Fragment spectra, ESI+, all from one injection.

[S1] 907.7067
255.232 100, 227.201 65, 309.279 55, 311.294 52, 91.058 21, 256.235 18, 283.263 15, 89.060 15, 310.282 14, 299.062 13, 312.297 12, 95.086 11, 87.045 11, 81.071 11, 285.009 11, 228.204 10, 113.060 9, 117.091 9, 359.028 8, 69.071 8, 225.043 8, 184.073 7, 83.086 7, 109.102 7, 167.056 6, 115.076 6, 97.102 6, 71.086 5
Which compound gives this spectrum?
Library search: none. No formula scored well. By mass alone: 97.102 C7H13+, 89.060 C4H9O2+, 87.045 C4H7O2+, 83.086 C6H11+, 81.071 C6H9+, 71.086 C5H11+, 69.071 C5H9+. Commonly read as 89.060 (polyethylene glycol unit), though other structures fit. Retention time: 3254 s.

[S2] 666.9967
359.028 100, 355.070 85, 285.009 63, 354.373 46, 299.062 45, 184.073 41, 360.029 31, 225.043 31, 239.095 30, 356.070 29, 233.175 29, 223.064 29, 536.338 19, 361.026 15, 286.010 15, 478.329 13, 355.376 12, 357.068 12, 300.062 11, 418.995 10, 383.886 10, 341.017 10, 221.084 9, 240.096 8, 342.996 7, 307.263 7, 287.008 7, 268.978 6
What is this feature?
Likely siloxane background ion. Confidence 0.95. Retention time: 3239 s.

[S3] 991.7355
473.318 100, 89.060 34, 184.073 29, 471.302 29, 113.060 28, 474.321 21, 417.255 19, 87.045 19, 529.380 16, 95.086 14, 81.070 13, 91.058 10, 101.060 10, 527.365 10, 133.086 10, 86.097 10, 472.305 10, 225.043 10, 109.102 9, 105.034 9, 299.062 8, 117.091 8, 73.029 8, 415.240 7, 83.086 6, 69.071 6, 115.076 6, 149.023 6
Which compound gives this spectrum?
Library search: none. No formula scored well. By mass alone: 89.060 C4H9O2+, 87.045 C4H7O2+, 86.097 C5H12N+, 83.086 C6H11+, 81.070 C6H9+, 73.029 C3H5O2+, 69.071 C5H9+. Commonly read as 89.060 (polyethylene glycol unit), though other structures fit. Retention time: 3240 s.

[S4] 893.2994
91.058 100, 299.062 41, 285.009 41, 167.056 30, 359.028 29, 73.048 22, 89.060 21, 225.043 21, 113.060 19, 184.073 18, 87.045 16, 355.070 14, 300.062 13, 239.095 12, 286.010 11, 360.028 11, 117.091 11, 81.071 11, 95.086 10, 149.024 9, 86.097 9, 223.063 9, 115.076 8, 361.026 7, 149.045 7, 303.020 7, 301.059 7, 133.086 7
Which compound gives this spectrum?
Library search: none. No formula scored well. By mass alone: 89.060 C4H9O2+, 87.045 C4H7O2+, 86.097 C5H12N+, 81.071 C6H9+. Commonly read as 89.060 (polyethylene glycol unit), though other structures fit. Retention time: 3241 s.

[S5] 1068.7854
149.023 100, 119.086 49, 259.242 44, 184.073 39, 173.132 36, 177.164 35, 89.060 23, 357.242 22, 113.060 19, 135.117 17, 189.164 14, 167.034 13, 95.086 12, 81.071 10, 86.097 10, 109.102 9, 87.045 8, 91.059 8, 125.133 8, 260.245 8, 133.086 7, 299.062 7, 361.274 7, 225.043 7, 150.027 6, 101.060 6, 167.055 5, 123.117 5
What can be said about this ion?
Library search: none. No formula scored well. By mass alone: 125.133 C9H17+, 89.060 C4H9O2+, 87.045 C4H7O2+, 86.097 C5H12N+, 81.071 C6H9+. Commonly read as 89.060 (polyethylene glycol unit), though other structures fit. Retention time: 3249 s.

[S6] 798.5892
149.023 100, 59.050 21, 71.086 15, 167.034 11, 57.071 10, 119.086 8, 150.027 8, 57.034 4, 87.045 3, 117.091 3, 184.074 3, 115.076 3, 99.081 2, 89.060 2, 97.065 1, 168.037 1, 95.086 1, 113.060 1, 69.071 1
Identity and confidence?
Best ion formula, uncertain: C48H80NO8+. Another ion of the same compound would help confirm this. Confidence 0.58. Retention time: 3251 s.
Peaks:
57.071 C4H9+
59.050 C3H7O+
71.086 C5H11+
119.086 C9H11+
167.034 C8H7O4+

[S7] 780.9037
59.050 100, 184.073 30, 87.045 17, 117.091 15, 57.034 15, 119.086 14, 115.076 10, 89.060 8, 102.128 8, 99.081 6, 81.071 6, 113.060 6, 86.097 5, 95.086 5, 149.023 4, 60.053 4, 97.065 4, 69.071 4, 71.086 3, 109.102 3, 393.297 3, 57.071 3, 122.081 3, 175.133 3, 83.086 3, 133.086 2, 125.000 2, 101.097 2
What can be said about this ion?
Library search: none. No formula scored well. By mass alone: 102.128 C6H16N+, 89.060 C4H9O2+, 87.045 C4H7O2+, 86.097 C5H12N+, 81.071 C6H9+, 59.050 C3H7O+, 57.034 C3H5O+. Retention time: 3255 s.

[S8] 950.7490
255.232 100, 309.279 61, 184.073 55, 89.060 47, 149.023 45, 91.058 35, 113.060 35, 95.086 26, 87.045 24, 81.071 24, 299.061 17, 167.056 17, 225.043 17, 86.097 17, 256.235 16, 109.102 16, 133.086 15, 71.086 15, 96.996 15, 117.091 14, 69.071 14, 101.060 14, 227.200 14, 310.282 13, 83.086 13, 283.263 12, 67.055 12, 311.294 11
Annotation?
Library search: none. No formula scored well. By mass alone: 89.060 C4H9O2+, 87.045 C4H7O2+, 86.097 C5H12N+, 83.086 C6H11+, 81.071 C6H9+, 71.086 C5H11+, 69.071 C5H9+, 67.055 C5H7+. Commonly read as 89.060 (polyethylene glycol unit), though other structures fit. Retention time: 3247 s.

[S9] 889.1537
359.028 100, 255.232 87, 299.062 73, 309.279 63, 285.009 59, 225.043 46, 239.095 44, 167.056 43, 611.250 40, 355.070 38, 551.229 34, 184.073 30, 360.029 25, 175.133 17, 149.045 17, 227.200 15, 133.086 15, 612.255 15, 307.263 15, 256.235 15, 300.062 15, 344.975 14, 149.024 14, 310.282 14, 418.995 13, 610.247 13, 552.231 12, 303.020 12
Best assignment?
Likely siloxane background ion. Confidence 0.95. Retention time: 3249 s.

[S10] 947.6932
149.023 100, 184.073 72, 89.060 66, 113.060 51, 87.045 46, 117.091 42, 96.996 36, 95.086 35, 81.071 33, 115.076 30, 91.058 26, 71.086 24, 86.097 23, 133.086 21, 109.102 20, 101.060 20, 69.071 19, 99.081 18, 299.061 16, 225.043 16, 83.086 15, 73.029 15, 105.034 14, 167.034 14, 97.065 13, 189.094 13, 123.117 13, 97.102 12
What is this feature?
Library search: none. No formula scored well. By mass alone: 97.102 C7H13+, 89.060 C4H9O2+, 87.045 C4H7O2+, 86.097 C5H12N+, 83.086 C6H11+, 81.071 C6H9+, 73.029 C3H5O2+, 71.086 C5H11+, 69.071 C5H9+. Commonly read as 89.060 (polyethylene glycol unit), though other structures fit. Retention time: 3249 s.

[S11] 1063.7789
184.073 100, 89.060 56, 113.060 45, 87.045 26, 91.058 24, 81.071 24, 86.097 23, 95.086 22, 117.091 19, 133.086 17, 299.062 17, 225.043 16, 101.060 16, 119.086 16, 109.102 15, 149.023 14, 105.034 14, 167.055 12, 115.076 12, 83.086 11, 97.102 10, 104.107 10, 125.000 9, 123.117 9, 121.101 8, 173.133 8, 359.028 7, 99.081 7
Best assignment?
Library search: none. No formula scored well. By mass alone: 104.107 C5H14NO+, 97.102 C7H13+, 89.060 C4H9O2+, 87.045 C4H7O2+, 86.097 C5H12N+, 83.086 C6H11+, 81.071 C6H9+. Commonly read as 89.060 (polyethylene glycol unit), though other structures fit. Retention time: 3247 s.

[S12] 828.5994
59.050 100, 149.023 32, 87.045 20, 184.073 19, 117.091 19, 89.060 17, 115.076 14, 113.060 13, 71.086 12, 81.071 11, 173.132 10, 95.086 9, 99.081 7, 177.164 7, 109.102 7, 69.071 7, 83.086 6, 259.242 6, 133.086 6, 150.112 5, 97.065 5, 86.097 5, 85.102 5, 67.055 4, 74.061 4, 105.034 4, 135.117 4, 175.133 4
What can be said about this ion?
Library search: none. No formula scored well. By mass alone: 150.112 C6H16NO3+, 89.060 C4H9O2+, 87.045 C4H7O2+, 83.086 C6H11+, 81.071 C6H9+, 71.086 C5H11+, 69.071 C5H9+, 59.050 C3H7O+. Commonly read as 89.060 (polyethylene glycol unit), though other structures fit. Retention time: 3245 s.

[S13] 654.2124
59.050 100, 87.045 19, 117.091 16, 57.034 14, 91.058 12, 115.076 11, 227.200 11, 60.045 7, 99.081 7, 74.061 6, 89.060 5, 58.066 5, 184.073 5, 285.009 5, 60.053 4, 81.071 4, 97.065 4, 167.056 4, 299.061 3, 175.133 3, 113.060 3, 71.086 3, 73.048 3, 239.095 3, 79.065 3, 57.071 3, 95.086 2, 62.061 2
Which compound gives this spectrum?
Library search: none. No formula scored well. By mass alone: 89.060 C4H9O2+, 87.045 C4H7O2+, 74.061 C3H8NO+, 60.045 C2H6NO+, 59.050 C3H7O+, 57.034 C3H5O+. Retention time: 3239 s.

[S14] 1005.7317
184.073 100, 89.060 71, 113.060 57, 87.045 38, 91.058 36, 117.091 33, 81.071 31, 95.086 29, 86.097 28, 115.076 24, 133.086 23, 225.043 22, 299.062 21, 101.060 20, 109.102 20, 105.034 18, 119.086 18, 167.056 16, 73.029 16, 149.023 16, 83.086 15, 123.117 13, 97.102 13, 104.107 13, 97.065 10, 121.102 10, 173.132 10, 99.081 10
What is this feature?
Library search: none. No formula scored well. By mass alone: 104.107 C5H14NO+, 97.102 C7H13+, 89.060 C4H9O2+, 87.045 C4H7O2+, 86.097 C5H12N+, 83.086 C6H11+, 81.071 C6H9+, 73.029 C3H5O2+. Commonly read as 89.060 (polyethylene glycol unit), though other structures fit. Retention time: 3250 s.

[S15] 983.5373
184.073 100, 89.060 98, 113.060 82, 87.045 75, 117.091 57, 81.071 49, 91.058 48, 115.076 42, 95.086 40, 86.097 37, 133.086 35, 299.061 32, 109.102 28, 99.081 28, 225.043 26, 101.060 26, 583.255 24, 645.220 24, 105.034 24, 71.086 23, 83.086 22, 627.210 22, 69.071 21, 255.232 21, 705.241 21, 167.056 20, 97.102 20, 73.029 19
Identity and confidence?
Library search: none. No formula scored well. By mass alone: 97.102 C7H13+, 89.060 C4H9O2+, 87.045 C4H7O2+, 86.097 C5H12N+, 83.086 C6H11+, 81.071 C6H9+, 73.029 C3H5O2+, 71.086 C5H11+, 69.071 C5H9+. Commonly read as 89.060 (polyethylene glycol unit), though other structures fit. Retention time: 3241 s.

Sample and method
Source: Theonella swinhoei
Mass spectrometer: Q Exactive
Study design: Extracts of whole Theonella swinhoei (yellow chemotype) sponge were compared with two Entotheonella-enriched cell fractions obtained by differential centrifugation. The aim is to link the sponge's polyketides and modified peptides to the Entotheonella symbiont.
Sample: strain: yellow chemotype
Title: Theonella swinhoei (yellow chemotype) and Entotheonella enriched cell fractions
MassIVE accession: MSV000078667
